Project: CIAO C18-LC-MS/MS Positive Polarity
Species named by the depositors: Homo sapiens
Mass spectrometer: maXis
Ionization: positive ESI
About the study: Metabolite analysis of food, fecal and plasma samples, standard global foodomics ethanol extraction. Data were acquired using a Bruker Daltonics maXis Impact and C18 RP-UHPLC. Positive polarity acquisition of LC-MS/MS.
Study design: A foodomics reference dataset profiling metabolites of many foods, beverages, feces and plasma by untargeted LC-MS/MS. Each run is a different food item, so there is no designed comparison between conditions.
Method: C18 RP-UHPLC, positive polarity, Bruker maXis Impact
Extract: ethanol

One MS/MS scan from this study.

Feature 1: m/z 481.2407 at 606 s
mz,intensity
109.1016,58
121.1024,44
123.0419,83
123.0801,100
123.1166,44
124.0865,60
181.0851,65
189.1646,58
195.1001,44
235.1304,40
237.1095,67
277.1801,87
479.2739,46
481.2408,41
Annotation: Fragments with one fitting formula: 123.1166 C9H15+, 109.1016 C8H13+. Formula: undetermined. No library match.
